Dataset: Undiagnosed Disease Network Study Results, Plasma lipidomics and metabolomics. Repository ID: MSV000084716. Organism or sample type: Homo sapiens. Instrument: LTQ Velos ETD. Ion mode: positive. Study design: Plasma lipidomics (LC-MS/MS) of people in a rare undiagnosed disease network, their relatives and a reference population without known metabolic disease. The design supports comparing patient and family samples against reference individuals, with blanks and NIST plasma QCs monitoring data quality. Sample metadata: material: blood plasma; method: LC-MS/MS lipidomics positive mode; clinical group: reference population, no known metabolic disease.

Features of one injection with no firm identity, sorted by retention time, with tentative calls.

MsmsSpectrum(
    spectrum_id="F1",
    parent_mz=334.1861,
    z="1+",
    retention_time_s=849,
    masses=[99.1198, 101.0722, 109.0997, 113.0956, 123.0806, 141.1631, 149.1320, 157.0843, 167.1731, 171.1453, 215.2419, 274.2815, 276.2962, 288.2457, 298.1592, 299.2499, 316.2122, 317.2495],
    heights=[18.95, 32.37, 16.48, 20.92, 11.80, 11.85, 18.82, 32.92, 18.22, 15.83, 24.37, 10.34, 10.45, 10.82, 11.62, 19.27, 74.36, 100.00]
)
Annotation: Fragments with one fitting formula: 123.0806 C8H11O+.

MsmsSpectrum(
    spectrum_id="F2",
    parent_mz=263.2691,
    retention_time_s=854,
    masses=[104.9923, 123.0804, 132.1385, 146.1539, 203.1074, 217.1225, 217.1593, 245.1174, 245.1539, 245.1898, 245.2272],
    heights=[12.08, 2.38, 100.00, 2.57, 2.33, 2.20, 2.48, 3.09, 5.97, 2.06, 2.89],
    assignment=["", "", "C7H18NO+ (C7H17NO lost)", "", "", "", "", "", "", "", ""]
)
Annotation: Best ion formula, uncertain: C14H35N2O2+.

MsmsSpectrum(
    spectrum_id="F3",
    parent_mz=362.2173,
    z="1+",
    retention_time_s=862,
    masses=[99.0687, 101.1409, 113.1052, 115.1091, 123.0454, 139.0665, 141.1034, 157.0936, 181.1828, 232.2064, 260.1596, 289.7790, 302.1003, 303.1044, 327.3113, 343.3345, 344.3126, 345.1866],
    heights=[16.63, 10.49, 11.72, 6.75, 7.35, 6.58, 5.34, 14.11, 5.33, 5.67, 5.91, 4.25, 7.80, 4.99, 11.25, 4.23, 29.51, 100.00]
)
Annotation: Composition C17H32NO7+; not identified further. This scan alone may not settle the call.

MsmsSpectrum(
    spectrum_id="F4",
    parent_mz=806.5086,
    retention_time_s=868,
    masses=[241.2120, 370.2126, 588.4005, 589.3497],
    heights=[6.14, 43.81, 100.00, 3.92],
    assignment=["", "C21H28N3O3+", "", ""]
)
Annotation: Ion C48H69N3NaO6+, likely [M+Na]+ of C48H69N3O6; structure open. Class: Benzene and substituted derivatives. This scan alone may not settle the call.
Candidates for C48H69N3O6 [M+Na]+, with the chance of each: Irganox 3114, CC(C)(C)c1cc(Cn2c(=O)n(Cc3cc(C(C)(C)C)c(O)c(C(C)(C)C)c3)c(=O)n(Cc3cc(C(C)(C)C)c(O)c(C(C)(C)C)c3)c2=O)cc(C(C)(C)C)c1O: 0.30; something else: 0.70

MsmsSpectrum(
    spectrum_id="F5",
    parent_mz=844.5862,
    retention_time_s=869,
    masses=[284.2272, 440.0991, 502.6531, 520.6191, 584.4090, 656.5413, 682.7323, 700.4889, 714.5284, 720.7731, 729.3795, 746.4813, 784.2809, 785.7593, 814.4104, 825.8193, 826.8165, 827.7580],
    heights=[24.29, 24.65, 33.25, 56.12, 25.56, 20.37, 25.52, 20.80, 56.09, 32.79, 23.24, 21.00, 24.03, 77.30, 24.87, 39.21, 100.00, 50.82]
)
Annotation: Best ion formula, uncertain: C49H83NO8P+. This scan alone may not settle the call.

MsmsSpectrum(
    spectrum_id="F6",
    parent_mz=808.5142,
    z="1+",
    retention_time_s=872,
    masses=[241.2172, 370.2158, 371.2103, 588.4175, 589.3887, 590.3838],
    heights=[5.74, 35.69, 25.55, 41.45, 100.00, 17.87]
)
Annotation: Best ion formula, uncertain: C48H69N3NaO6+. The selected precursor is its M+2 isotope peak.

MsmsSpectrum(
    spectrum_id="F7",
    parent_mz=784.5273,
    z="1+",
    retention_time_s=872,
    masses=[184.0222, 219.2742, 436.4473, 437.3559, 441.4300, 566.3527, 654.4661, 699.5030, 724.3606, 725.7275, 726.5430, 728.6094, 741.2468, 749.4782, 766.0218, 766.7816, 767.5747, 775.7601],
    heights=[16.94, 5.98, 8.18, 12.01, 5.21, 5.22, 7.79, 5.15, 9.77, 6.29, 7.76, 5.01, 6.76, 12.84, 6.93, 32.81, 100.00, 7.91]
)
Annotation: Best ion formula, uncertain: C46H75NO7P+. This scan alone may not settle the call.

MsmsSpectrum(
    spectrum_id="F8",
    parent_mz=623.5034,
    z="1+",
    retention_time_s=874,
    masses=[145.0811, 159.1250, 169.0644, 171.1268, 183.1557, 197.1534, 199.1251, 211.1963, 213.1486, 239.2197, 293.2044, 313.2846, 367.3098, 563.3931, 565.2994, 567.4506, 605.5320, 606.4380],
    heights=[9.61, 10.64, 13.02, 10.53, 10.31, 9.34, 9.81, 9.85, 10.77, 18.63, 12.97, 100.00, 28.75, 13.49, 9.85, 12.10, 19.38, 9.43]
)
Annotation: Composition C41H67O4+; not identified further. This scan alone may not settle the call.

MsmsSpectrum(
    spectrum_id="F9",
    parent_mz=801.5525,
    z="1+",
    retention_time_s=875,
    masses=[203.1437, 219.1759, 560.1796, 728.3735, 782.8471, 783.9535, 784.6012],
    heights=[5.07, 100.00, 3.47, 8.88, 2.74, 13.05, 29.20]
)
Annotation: Best ion formula, uncertain: C48H73N4O6+. This scan alone may not settle the call.

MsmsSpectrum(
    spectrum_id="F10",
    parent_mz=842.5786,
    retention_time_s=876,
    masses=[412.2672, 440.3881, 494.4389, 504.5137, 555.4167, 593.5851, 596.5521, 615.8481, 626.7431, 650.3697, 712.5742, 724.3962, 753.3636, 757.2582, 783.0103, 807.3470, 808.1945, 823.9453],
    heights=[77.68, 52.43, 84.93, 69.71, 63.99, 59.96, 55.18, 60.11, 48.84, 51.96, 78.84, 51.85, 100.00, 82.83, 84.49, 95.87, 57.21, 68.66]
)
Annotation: Best ion formula, uncertain: C50H76N5O6+. Another ion of the same compound would help confirm this.

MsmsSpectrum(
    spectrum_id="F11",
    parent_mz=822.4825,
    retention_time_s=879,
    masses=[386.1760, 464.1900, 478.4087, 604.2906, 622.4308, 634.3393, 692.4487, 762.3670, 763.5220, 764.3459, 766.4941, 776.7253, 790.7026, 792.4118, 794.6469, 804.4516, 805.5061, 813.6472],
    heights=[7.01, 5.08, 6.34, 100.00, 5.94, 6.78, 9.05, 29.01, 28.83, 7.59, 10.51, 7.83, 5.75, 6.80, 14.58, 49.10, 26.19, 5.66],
    assignment=["C25H24NO3+", "", "C26H56NO6+", "C33H45KN2O6+•", "", "C38H49KN3O3+ (C10H20O3 lost)", "", "", "", "", "C46H69KN3O4+ (C2O2 lost)", "", "", "", "", "C48H65KN2O6+•", "", ""]
)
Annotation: Best ion formula, uncertain: C48H69KN3O6+. Another ion of the same compound would help confirm this.

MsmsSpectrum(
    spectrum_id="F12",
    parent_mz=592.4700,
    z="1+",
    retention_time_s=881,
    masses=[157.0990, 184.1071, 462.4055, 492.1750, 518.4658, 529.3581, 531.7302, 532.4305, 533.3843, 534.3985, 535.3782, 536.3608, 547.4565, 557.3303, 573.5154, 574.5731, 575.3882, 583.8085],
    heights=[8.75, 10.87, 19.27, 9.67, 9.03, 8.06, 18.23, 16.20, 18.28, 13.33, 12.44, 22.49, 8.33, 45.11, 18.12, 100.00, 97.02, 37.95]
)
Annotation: Composition C32H67NO6P+; not identified further. This scan alone may not settle the call.

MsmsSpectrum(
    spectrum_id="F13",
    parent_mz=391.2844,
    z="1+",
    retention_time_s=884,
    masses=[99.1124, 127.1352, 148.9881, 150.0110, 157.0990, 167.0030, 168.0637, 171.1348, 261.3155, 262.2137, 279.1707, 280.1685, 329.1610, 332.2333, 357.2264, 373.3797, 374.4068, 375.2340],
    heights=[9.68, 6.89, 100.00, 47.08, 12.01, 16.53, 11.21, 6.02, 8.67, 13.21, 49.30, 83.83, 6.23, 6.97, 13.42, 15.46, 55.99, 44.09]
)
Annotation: Best ion formula, uncertain: C24H39O4+.

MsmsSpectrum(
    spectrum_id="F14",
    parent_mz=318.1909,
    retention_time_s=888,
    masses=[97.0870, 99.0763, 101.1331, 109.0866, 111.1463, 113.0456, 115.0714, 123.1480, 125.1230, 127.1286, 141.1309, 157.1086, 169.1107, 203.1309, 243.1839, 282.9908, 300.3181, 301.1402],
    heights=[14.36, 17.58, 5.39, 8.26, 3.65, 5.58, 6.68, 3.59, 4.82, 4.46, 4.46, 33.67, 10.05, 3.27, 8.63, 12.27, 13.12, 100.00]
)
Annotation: Composition C15H28NO6+; not identified further. This scan alone may not settle the call. Some main peaks are unassigned, so the spectrum may be mixed.

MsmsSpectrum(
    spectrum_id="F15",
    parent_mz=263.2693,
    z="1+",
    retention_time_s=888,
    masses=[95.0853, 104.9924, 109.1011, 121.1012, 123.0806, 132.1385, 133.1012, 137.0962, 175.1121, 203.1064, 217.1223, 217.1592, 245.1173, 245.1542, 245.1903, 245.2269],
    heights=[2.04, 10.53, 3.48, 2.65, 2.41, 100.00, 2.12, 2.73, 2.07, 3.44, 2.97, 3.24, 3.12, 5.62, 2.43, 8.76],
    assignment=["", "", "", "", "", "C7H18NO+ (C7H17NO lost)", "", "", "", "", "", "", "", "", "", ""]
)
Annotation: Best ion formula, uncertain: C14H35N2O2+.

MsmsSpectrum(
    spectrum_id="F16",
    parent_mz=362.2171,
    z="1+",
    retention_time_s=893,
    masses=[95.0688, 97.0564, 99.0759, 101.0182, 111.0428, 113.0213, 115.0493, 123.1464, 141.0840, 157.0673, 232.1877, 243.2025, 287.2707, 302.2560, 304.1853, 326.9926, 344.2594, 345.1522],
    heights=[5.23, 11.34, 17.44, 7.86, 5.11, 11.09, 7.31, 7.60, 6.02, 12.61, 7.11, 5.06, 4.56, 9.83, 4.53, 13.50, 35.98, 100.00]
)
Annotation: Composition C17H32NO7+; not identified further. This scan alone may not settle the call.

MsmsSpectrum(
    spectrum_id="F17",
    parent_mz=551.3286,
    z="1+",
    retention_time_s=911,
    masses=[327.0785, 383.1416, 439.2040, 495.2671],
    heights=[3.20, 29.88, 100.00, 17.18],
    assignment=["", "C22H24O4P+ (C12H24 lost)", "C26H32O4P+ (C8H16 lost)", "C30H40O4P+ (C4H8 lost)"]
)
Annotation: [M+H]+ of C34H47O4P; best candidate, uncertain: bis(2,4-ditert-butylphenyl) phenyl phosphate, CC(C)(C)c1ccc(OP(=O)(Oc2ccccc2)Oc2ccc(C(C)(C)C)cc2C(C)(C)C)c(C(C)(C)C)c1. Class: Organic phosphoric acids and derivatives.
Candidates for C34H47O4P [M+H]+, with the chance of each: bis(2,4-ditert-butylphenyl) phenyl phosphate, CC(C)(C)c1ccc(OP(=O)(Oc2ccccc2)Oc2ccc(C(C)(C)C)cc2C(C)(C)C)c(C(C)(C)C)c1: 0.55; something else: 0.45

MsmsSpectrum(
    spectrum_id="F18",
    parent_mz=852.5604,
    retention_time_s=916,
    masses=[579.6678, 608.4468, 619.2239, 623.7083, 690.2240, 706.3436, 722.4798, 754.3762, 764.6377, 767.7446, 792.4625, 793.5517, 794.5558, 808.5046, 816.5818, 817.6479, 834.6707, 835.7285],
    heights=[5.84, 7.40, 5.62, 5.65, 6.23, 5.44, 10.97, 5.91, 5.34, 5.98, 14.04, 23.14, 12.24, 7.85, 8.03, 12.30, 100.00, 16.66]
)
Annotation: Best ion formula, uncertain: C43H83NO13P+. Another ion of the same compound would help confirm this.

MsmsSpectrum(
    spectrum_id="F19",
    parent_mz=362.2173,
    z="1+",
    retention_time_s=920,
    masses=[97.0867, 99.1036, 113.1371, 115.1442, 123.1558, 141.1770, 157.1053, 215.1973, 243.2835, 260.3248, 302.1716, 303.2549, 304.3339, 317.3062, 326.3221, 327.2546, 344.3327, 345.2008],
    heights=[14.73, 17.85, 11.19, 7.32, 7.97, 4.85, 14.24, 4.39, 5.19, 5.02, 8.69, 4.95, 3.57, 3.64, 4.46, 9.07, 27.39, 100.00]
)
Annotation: Composition C17H32NO7+; not identified further. This scan alone may not settle the call.

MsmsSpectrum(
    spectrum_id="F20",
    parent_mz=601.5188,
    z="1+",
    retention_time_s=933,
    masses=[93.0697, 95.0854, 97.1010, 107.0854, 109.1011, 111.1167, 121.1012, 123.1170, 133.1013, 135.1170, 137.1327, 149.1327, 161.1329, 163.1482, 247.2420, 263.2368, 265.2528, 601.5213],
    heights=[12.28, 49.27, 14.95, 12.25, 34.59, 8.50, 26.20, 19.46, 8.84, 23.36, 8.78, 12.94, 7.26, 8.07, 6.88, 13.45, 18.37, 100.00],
    assignment=["C7H9+", "C7H11+", "C7H13+", "C8H11+", "C8H13+", "C8H15+", "C9H13+", "C9H15+", "C10H13+", "C10H15+", "C10H17+", "C11H17+", "C12H17+", "C12H19+", "C18H31+", "C18H31O+", "C18H33O+", "precursor"]
)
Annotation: Ion C39H69O4+, likely [M+H-H2O]+ of C39H70O5; structure open.

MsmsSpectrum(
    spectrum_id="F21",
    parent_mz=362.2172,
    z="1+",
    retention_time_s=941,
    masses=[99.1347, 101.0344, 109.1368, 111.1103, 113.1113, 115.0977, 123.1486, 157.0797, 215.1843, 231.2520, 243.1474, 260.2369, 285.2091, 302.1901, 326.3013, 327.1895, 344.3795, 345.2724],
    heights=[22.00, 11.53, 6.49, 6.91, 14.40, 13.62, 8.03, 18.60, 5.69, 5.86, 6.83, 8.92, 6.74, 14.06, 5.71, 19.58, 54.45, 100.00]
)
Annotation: Composition C17H32NO7+; not identified further. This scan alone may not settle the call.

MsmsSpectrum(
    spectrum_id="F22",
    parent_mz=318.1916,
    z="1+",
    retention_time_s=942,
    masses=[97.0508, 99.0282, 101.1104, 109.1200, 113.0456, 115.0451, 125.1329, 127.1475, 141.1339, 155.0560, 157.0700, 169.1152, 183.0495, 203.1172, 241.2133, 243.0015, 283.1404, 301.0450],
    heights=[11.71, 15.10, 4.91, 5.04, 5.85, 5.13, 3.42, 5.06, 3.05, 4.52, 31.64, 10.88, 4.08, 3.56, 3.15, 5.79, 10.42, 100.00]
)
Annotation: Composition C15H28NO6+; not identified further. This scan alone may not settle the call. Some main peaks are unassigned, so the spectrum may be mixed.

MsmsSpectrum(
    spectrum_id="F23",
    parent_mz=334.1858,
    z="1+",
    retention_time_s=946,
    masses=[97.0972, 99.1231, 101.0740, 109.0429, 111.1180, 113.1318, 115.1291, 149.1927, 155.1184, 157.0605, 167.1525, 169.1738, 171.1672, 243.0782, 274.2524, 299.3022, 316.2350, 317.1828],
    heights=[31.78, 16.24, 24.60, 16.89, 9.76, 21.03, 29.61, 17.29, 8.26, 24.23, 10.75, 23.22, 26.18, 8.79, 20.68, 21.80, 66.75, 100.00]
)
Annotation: Fragments with one fitting formula: 157.0605 C6H9N2O3+, 155.1184 C8H15N2O+.

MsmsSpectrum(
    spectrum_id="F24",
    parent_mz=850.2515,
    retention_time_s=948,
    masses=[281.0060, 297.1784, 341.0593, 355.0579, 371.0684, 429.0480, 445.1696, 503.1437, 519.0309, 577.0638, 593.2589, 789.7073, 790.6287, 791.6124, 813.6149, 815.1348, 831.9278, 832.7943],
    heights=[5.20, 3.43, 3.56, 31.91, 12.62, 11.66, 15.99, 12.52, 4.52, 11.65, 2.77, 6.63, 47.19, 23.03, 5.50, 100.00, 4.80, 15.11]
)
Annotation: Likely siloxane background ion. This scan alone may not settle the call.

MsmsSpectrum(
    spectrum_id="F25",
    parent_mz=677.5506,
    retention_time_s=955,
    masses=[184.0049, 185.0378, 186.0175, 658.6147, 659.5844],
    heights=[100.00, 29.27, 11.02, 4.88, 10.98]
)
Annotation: Best ion formula, uncertain: C37H76N2O6P+. The selected precursor is its M+2 isotope peak.
